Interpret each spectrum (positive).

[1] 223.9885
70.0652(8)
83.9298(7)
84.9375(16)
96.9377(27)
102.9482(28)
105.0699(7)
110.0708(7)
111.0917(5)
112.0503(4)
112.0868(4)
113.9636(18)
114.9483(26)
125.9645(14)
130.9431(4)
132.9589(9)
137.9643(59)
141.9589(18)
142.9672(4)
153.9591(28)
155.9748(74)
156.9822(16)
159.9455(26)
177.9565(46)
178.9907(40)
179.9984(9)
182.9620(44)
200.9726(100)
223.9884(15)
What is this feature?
Likely inorganic or metal-containing ion. Confidence 0.80. RT 242 s.

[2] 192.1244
56.0498(17) C3H6N+ loss of C6H8N4
59.0607(14) C2H7N2+ loss of C7H7N3
68.0496(19) C4H6N+ loss of C5H8N4
81.0447(13) C4H5N2+ loss of C5H9N3
82.0651(10) C5H8N+ loss of C4H6N4
95.0604(12) C5H7N2+ loss of C4H7N3
103.0543(12)
105.0700(24)
108.0556(12) C5H6N3+ loss of C4H8N2
109.0761(28) C6H9N2+ loss of C3H5N3
110.0714(41) C5H8N3+ loss of C4H6N2
111.0791(24)
112.0869(27) C5H10N3+ loss of C4H4N2
118.0651(9)
120.0808(50)
122.0714(10) C6H8N3+ loss of C3H6N2
124.0869(20) C6H10N3+ loss of C3H4N2
134.0715(16) C7H8N3+ loss of C2H6N2
138.1027(9) C7H12N3+ loss of C2H2N2
146.0601(39)
146.0965(100)
149.0821(22) C7H9N4+ loss of C2H5N
150.1025(26) C8H12N3+ loss of CH2N2
151.0978(48) C7H11N4+ loss of C2H3N
152.1053(11) C7H12N4+•
165.1135(10) C8H13N4+ loss of HCN
175.0979(27) C9H11N4+ loss of NH3
192.1244(94) C9H14N5+ precursor
Which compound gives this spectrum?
Ion formula probably C9H14N5+. Confidence 0.78. RT 256 s.

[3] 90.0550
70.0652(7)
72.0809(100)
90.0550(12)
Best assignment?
Composition C3H8NO2+; not identified further. Much of the strong signal is not assigned to this ion. RT 251 s.

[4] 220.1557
56.0499(30) C3H6N+ loss of C8H12N4
68.0497(29) C4H6N+ loss of C7H12N4
70.0654(27) C4H8N+ loss of C7H10N4
72.0809(23) C4H10N+ loss of C7H8N4
81.0448(24) C4H5N2+ loss of C7H13N3
90.0550(36)
91.0543(25) C7H7+ loss of C4H11N5
95.0605(41) C5H7N2+ loss of C6H11N3
97.0759(43) C5H9N2+ loss of C6H9N3
105.0701(26) C8H9+ loss of C3H9N5
109.0761(40) C6H9N2+ loss of C5H9N3
110.0716(34) C5H8N3+ loss of C6H10N2
111.0917(29) C6H11N2+ loss of C5H7N3
112.0870(35) C5H10N3+ loss of C6H8N2
120.0808(25) C8H10N+ loss of C3H8N4
124.0872(27) C6H10N3+ loss of C5H8N2
136.0868(43) C7H10N3+ loss of C4H8N2
137.0820(61) C6H9N4+ loss of C5H9N
138.1030(35) C7H12N3+ loss of C4H6N2
161.0822(37) C8H9N4+ loss of C3H9N
162.1029(29) C9H12N3+ loss of C2H6N2
174.1278(62)
177.1140(32)
178.1094(34) C8H12N5+ loss of C3H6
179.0928(44)
202.1082(30)
203.1292(27) C11H15N4+ loss of NH3
220.1558(100) C11H18N5+ precursor
Which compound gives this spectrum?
Composition C11H18N5+; not identified further. Another ion of the same compound would help confirm this. Confidence 0.98. RT 256 s.

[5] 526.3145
55.0544(7) C4H7+
56.0497(5) C3H6N+
57.0702(36) C4H9+
60.0447(69) C2H6NO+
67.0545(13) C5H7+
69.0700(7) C5H9+
71.0856(20) C5H11+
81.0698(14) C6H9+
83.0855(8) C6H11+
85.1012(11) C6H13+
88.0394(68) C3H6NO2+
95.0857(13) C7H11+
97.1011(6) C7H13+
98.9843(31) H4O4P+
104.1069(5) C5H14NO+
106.0499(35) C3H8NO3+
109.1011(7) C8H13+
155.0104(28) C3H8O5P+
270.2796(16) C17H36NO+
282.2794(12) C18H36NO+
300.2892(32) C18H38NO2+
341.3050(100) C21H41O3+ loss of C3H8NO6P
354.3006(9) C21H40NO3+ loss of C3H9O6P
421.2720(26) C21H42O6P+ loss of C3H7NO3
Which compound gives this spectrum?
Tentatively the lipid LPS 18:0 (C24H48NO9P, [M+H]+). Confidence 0.68. RT 250 s.

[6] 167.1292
56.0498(15) C3H6N+ loss of C5H9N3
59.0607(16) C2H7N2+ loss of C6H8N2
68.0496(10) C4H6N+ loss of C4H9N3
70.0653(12) C4H8N+ loss of C4H7N3
81.0448(6) C4H5N2+ loss of C4H10N2
82.0652(11) C5H8N+ loss of C3H7N3
83.0604(12) C4H7N2+ loss of C4H8N2
84.0808(9) C5H10N+ loss of C3H5N3
85.0760(12) C4H9N2+ loss of C4H6N2
97.0762(8) C5H9N2+ loss of C3H6N2
98.0713(7) C4H8N3+ loss of C4H7N
104.0577(7)
109.0761(33) C6H9N2+ loss of C2H6N2
110.0717(6) C5H8N3+ loss of C3H7N
110.0839(9)
111.0917(13) C6H11N2+ loss of C2H4N2
112.0870(10) C5H10N3+ loss of C3H5N
120.0809(14)
121.0842(100)
122.0712(7) C6H8N3+ loss of C2H7N
124.0507(8)
124.0870(17) C6H10N3+ loss of C2H5N
125.0822(70) C5H9N4+ loss of C3H6
125.1070(5) C7H13N2+ loss of CH2N2
126.1026(14) C6H12N3+ loss of C2H3N
138.1027(5) C7H12N3+ loss of CH3N
150.1026(32) C8H12N3+ loss of NH3
167.1294(46) C8H15N4+ precursor
What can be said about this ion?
Composition C8H15N4+; not identified further. Confidence 0.98. RT 255 s.

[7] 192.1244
56.0498(6) C3H6N+ loss of C6H8N4
59.0607(7) C2H7N2+ loss of C7H7N3
68.0497(8) C4H6N+ loss of C5H8N4
81.0449(7) C4H5N2+ loss of C5H9N3
83.0603(8) C4H7N2+ loss of C5H7N3
91.0541(6)
103.0542(12)
105.0700(23)
107.0491(6)
108.0557(6) C5H6N3+ loss of C4H8N2
109.0760(13) C6H9N2+ loss of C3H5N3
110.0713(26) C5H8N3+ loss of C4H6N2
111.0791(12)
112.0869(15) C5H10N3+ loss of C4H4N2
118.0650(12)
120.0809(49)
122.0711(6) C6H8N3+ loss of C3H6N2
124.0871(11) C6H10N3+ loss of C3H4N2
129.0698(9)
134.0715(13) C7H8N3+ loss of C2H6N2
146.0603(36)
146.0965(100)
149.0823(14) C7H9N4+ loss of C2H5N
150.1023(14) C8H12N3+ loss of CH2N2
151.0980(30) C7H11N4+ loss of C2H3N
165.1134(7) C8H13N4+ loss of HCN
175.0975(15) C9H11N4+ loss of NH3
192.1244(63) C9H14N5+ precursor
Best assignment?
Ion formula probably C9H14N5+. Confidence 0.78. RT 232 s.

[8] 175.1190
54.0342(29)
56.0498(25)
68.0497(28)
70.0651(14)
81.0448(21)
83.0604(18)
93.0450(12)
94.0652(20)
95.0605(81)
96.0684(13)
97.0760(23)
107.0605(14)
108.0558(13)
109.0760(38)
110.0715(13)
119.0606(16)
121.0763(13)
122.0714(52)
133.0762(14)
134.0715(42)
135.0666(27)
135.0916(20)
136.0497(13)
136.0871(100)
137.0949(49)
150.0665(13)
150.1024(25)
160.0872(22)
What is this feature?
Composition C6H15N4O2+; not identified further. A better scan would help confirm this. RT 247 s.

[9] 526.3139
55.0546(5) C4H7+
57.0339(8) C3H5O+
57.0702(35) C4H9+
60.0447(24) C2H6NO+
67.0545(7) C5H7+
69.0700(8) C5H9+
71.0856(22) C5H11+
81.0700(12) C6H9+
83.0856(8) C6H11+
85.1012(13) C6H13+
88.0394(76) C3H6NO2+
95.0856(16) C7H11+
97.1012(7) C7H13+
98.9842(38) H4O4P+
104.1071(7) C5H14NO+
106.0499(27) C3H8NO3+
109.1013(6) C8H13+
155.0104(28) C3H8O5P+
173.0215(6) C3H10O6P+
184.0742(4) C5H15NO4P+
270.2795(6) C17H36NO+
283.2639(6) C18H35O2+
341.3050(100) C21H41O3+ loss of C3H8NO6P
354.3011(9) C21H40NO3+ loss of C3H9O6P
421.2715(25) C21H42O6P+ loss of C3H7NO3
Identity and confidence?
Tentatively the lipid LPS 18:0 (C24H48NO9P, [M+H]+). Confidence 0.70. RT 231 s.

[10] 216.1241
56.0498(6) C3H6N+ loss of C8H8N4
62.0604(4)
70.0655(6) C4H8N+ loss of C7H6N4
72.0809(7) C4H10N+ loss of C7H4N4
81.0335(3)
83.0602(4) C4H7N2+ loss of C7H7N3
84.0809(6) C5H10N+ loss of C6H4N4
86.0965(12)
91.0542(3) C7H7+ loss of C4H7N5
93.0448(5) C5H5N2+ loss of C6H9N3
95.0604(4) C5H7N2+ loss of C6H7N3
97.0759(5) C5H9N2+ loss of C6H5N3
107.0603(13) C6H7N2+ loss of C5H7N3
120.0555(4) C6H6N3+ loss of C5H8N2
122.0713(7) C6H8N3+ loss of C5H6N2
133.0760(4) C8H9N2+ loss of C3H5N3
134.0716(39) C7H8N3+ loss of C4H6N2
135.0789(4)
136.0871(7) C7H10N3+ loss of C4H4N2
148.0868(19) C8H10N3+ loss of C3H4N2
170.1539(4)
173.0821(4) C9H9N4+ loss of C2H5N
174.1024(4) C10H12N3+ loss of CH2N2
175.0983(29) C9H11N4+ loss of C2H3N
176.1058(17) C9H12N4+•
189.1135(11) C10H13N4+ loss of HCN
199.0994(5)
216.1249(100) C11H14N5+ precursor
Annotation?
Ion formula probably C11H14N5+. Confidence 0.77. RT 246 s.

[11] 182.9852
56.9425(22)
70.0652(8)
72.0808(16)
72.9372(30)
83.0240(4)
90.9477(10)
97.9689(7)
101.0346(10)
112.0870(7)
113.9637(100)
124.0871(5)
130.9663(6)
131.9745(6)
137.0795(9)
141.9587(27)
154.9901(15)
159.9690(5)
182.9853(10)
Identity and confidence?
Reads as iron adduct ion (FeC5H7N2O2+). Confidence 0.89. RT 240 s.

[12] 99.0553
54.0342(2) C3H4N+ loss of CH3NO
55.0545(2)
56.0498(22) C3H6N+ loss of HNCO
57.0450(5) C2H5N2+ loss of C2H2O
58.0291(18) C2H4NO+ loss of C2H3N
58.0654(7)
71.0605(4) C3H7N2+ loss of CO
72.0445(5) C3H6NO+ loss of HCN
81.0448(8) C4H5N2+ loss of H2O
82.0289(2) C4H4NO+ loss of NH3
82.0652(24)
99.0554(100) C4H7N2O+ precursor
Annotation?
Composition C4H7N2O+; not identified further. Confidence 1.00. RT 239 s.

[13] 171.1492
55.0546(20) C4H7+ loss of C5H12N2O
56.0498(4) C3H6N+ loss of C6H13NO
70.0653(4) C4H8N+ loss of C5H11NO
72.0445(90) C3H6NO+ loss of C6H13N
72.0809(11) C4H10N+ loss of C5H9NO
83.0856(22) C6H11+ loss of C3H8N2O
84.0445(67) C4H6NO+ loss of C5H13N
86.0965(8) C5H12N+ loss of C4H7NO
89.0710(80) C3H9N2O+ loss of C6H10
92.0496(5) C6H6N+ loss of C3H13NO
93.0521(4)
93.0579(4)
94.0606(5)
111.0919(4) C6H11N2+ loss of C3H8O
113.1074(8) C6H13N2+ loss of C3H6O
130.0500(52)
154.1340(5)
171.1492(100) C9H19N2O+ precursor
Identity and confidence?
Ion formula probably C9H19N2O+. Confidence 0.57. RT 243 s.

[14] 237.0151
61.0109(52) C2H5S+ loss of C8H4N2OS
86.0059(25) C3H4NS+ loss of C7H5NOS
152.0166(60) C7H6NOS+ loss of C3H3NS
164.0164(4) C8H6NOS+ loss of C2H3NS
177.0118(66) C8H5N2OS+ loss of C2H4S
191.0276(10) C9H7N2OS+ loss of CH2S
193.9736(6)
196.0065(3)
237.0154(100) C10H9N2OS2+ precursor
What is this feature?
Tentatively 2-(4,5-dihydro-1,3-thiazol-2-yl)-1,3-benzothiazol-6-ol, Oc1ccc2nc(C3=NCCS3)sc2c1 (C10H8N2OS2, [M+H]+). Class: Benzothiazoles. Confidence 0.54. RT 243 s.
Structure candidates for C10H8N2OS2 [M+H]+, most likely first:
  2-(4,5-dihydro-1,3-thiazol-2-yl)-1,3-benzothiazol-6-ol, Oc1ccc2nc(C3=NCCS3)sc2c1 0.54
  other 0.46

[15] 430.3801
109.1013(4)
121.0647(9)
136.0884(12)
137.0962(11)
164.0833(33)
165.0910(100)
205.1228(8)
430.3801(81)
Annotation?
Fragments with one fitting formula: 137.0962 C9H13O+, 121.0647 C8H9O+. No confident formula. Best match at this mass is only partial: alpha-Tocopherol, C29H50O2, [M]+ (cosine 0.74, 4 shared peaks). RT 252 s.

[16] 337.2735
55.0546(28) C4H7+
57.0338(16) C3H5O+
57.0702(3) C4H9+
67.0543(59) C5H7+
69.0700(34) C5H9+
79.0543(12) C6H7+
81.0699(57) C6H9+
83.0856(11) C6H11+
91.0544(10) C7H7+
93.0700(13) C7H9+
95.0856(40) C7H11+
97.1014(7) C7H13+
105.0705(6) C8H9+
107.0855(8) C8H11+
109.1015(15) C8H13+
119.0856(4) C9H11+
121.1010(6) C9H13+
123.1169(4) C9H15+
133.1012(4) C10H13+
161.1330(3) C12H17+ loss of C9H20O3
184.0747(2)
337.2744(100) C21H37O3+ precursor
Best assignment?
Likely the lipid MG 18:2 (C21H38O4, [M+H-H2O]+). Confidence 0.70. RT 247 s.

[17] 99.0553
54.0342(1) C3H4N+ loss of CH3NO
55.0546(1)
56.0498(20) C3H6N+ loss of HNCO
57.0450(4) C2H5N2+ loss of C2H2O
58.0290(16) C2H4NO+ loss of C2H3N
58.0654(6)
70.0652(1)
71.0604(4) C3H7N2+ loss of CO
72.0444(6) C3H6NO+ loss of HCN
72.0809(1)
81.0448(6) C4H5N2+ loss of H2O
82.0286(2) C4H4NO+ loss of NH3
82.0652(23)
99.0553(100) C4H7N2O+ precursor
Annotation?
Composition C4H7N2O+; not identified further. Confidence 1.00. RT 252 s.

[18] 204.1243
56.0498(14) C3H6N+ loss of C7H8N4
60.0809(12) C3H10N+ loss of C7H4N4
68.0497(10) C4H6N+ loss of C6H8N4
81.0448(12) C4H5N2+ loss of C6H9N3
84.0445(30)
85.0285(100)
91.0543(10) C7H7+ loss of C3H7N5
95.0605(18) C5H7N2+ loss of C5H7N3
96.0444(11)
110.0713(15) C5H8N3+ loss of C5H6N2
120.0557(10) C6H6N3+ loss of C4H8N2
121.0760(9) C7H9N2+ loss of C3H5N3
122.0713(25) C6H8N3+ loss of C4H6N2
124.0870(13) C6H10N3+ loss of C4H4N2
126.0550(29)
134.0715(9) C7H8N3+ loss of C3H6N2
136.0869(20) C7H10N3+ loss of C3H4N2
138.0551(36)
144.0656(14)
145.0500(11) C7H5N4+ loss of C3H9N
149.0822(10) C7H9N4+ loss of C3H5N
161.0824(12) C8H9N4+ loss of C2H5N
162.1031(14) C9H12N3+ loss of CH2N2
163.0977(41) C8H11N4+ loss of C2H3N
164.1057(10)
177.1141(9)
187.0975(19) C10H11N4+ loss of NH3
204.1243(95) C10H14N5+ precursor
What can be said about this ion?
Ion formula probably C10H14N5+. A better scan would help confirm this. Confidence 0.79. RT 249 s.

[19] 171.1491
55.0546(18) C4H7+ loss of C5H12N2O
56.0499(4) C3H6N+ loss of C6H13NO
70.0652(4) C4H8N+ loss of C5H11NO
72.0445(94) C3H6NO+ loss of C6H13N
72.0808(12) C4H10N+ loss of C5H9NO
83.0855(24) C6H11+ loss of C3H8N2O
84.0444(62) C4H6NO+ loss of C5H13N
86.0965(7) C5H12N+ loss of C4H7NO
89.0709(87) C3H9N2O+ loss of C6H10
92.0496(4) C6H6N+ loss of C3H13NO
93.0577(6)
94.0604(5)
113.1073(8) C6H13N2+ loss of C3H6O
130.0500(43)
154.1342(5)
171.1491(100) C9H19N2O+ precursor
Identity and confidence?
Ion formula probably C9H19N2O+. Confidence 0.57. RT 254 s.

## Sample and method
Species: Mus musculus
MS platform: Q Exactive
Preparation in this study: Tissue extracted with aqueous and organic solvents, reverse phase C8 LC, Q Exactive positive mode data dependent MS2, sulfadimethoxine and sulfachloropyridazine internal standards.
Health: Chagas disease
Material: small intestine tissue
Setting: ileum
Time: 89 days post infection
Treatment: Trypanosoma cruzi infection
Distance from anus: 15 cm
Method: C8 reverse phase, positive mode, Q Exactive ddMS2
Data set: Mice GIMap Small-Intestine Positive
